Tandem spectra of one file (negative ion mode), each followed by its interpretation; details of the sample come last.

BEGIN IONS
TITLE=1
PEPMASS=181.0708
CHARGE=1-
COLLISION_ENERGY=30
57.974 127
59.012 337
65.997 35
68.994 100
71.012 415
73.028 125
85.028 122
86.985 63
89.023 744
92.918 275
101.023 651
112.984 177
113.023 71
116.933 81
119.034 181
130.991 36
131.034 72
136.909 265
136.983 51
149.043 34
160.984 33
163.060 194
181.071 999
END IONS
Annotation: Tentative composition C6H13O6-. The call may need more than this one scan. tR 888 s.

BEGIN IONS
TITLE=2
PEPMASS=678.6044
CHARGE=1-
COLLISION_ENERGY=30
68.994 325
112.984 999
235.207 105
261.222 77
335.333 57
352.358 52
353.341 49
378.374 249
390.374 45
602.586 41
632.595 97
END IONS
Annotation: Tentative composition C42H80NO5-. Much of the strong signal is not assigned to this ion. tR 867 s.

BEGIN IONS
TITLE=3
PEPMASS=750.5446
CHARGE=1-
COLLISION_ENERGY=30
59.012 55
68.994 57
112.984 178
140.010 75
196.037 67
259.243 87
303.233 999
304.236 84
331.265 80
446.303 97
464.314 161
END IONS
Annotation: Formula: undetermined. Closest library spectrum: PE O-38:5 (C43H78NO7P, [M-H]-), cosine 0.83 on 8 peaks; too weak to name it. tR 804 s.

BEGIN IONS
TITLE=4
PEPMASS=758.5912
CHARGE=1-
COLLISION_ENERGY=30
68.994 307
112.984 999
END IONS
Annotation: Ion formula C44H81NNaO7-; adduct and structure open. This ion alone may not settle the call. tR 845 s.

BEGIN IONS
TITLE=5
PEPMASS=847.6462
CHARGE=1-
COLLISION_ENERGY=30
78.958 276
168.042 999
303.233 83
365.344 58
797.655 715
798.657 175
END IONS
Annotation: Tentatively the lipid SM 42:2;O2 (C47H93N2O6P, [M+Cl]-). tR 842 s.

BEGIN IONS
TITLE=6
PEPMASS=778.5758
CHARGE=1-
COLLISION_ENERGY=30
78.958 44
140.011 66
196.037 76 C5H11NO5P-
255.232 67 C16H31O2-
259.243 57 C19H31-
303.233 541 C20H31O2-
331.264 999 C22H35O2-
332.268 82
446.303 63 C23H45NO5P-
464.315 107 C23H47NO6P-
492.346 96 C25H51NO6P-
END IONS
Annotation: Likely the lipid PE O-40:5 (C45H82NO7P, [M-H]-). tR 807 s.

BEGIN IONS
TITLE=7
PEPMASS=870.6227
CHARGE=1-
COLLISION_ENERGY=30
78.958 307
96.968 52
152.995 616 C3H6O5P-
168.042 137 C4H11NO4P-
279.233 54 C18H31O2-
281.248 375 C18H33O2-
365.342 999 C24H45O2-
366.346 94
367.358 128 C24H47O2-
501.334 120 C27H50O6P-
519.346 68 C27H52O7P-
811.671 109
END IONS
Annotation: Tentative composition C48H89NO10P-. tR 860 s.

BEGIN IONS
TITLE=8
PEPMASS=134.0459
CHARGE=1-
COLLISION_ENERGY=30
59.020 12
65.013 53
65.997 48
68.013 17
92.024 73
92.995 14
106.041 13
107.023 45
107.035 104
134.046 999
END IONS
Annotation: Mass differences fit HCN to 107.035. Fragments with one fitting formula: 107.035 C3H7O4-, 106.041 C5H4N3-. Formula: undetermined. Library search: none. tR 820 s.

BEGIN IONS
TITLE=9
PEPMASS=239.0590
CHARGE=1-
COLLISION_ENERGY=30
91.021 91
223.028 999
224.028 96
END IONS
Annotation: Candidate ion formulas, none certain: C11H12ClN2O2- (38% of fragment height). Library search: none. tR 873 s.

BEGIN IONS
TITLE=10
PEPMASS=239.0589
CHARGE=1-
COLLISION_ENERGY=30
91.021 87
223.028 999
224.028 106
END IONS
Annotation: Candidate ion formulas, none certain: C8H15O6S- (34% of fragment height). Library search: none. tR 838 s.

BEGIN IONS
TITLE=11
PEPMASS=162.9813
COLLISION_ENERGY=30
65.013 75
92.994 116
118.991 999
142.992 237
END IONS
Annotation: Mass differences fit CO2 to 118.991. Candidate ion formulas, none certain: C3H3N2O4S- (54% of fragment height). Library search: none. The spectrum may be mixed. tR 815 s.

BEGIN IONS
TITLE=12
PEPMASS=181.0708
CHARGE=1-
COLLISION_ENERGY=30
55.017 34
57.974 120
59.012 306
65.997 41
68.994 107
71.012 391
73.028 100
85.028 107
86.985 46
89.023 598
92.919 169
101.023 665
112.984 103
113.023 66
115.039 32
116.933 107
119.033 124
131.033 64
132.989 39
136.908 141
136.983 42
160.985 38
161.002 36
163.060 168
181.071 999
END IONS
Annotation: Tentative composition C6H13O6-. The call may need more than this one scan. tR 810 s.

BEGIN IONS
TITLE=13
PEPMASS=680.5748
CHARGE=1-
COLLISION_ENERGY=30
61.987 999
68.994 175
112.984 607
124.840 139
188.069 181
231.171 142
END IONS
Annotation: Reads as inorganic or metal-containing ion. tR 834 s.

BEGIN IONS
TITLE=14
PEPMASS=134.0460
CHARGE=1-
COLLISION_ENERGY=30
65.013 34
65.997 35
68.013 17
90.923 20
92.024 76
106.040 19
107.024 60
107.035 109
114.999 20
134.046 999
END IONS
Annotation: Mass differences fit HCN to 107.035. Fragments with one fitting formula: 107.035 C3H7O4-. Formula: undetermined. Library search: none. tR 887 s.

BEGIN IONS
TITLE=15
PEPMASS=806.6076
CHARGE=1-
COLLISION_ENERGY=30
78.958 47
140.011 50
196.038 57 C5H11NO5P-
255.232 70 C16H31O2-
259.241 90
279.232 57 C18H31O2-
303.233 999 C20H31O2-
304.236 72
331.264 365 C22H35O2-
359.295 161 C24H39O2-
502.366 56 C27H53NO5P-
520.377 128 C27H55NO6P-
END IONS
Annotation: Tentative composition C47H85NO7P-. Likely class: Glycerophospholipids. tR 863 s.

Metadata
Sample origin: Homo sapiens
Acquired on: Thermo LTQ XL
Preparation in this study: Tissue homogenized in 80% methanol, then dichloromethane/methanol (3:1) for lipids; dried extract. UPLC on C18 (50 x 2.1 mm, 1.7 um) with HRMS on Thermo LTQ XL, positive and negative modes.
Material: lung tissue
Method: reversed phase C18 UPLC, LTQ XL
Run details: chromatography: Reversed phase; ACQUITY UPLC BEH C18 (50 x 2.1mm,1.7um)
Data set: Tissue Lipidomic Profiling for Detection of Non-Small Cell Lung Cancer
Accession: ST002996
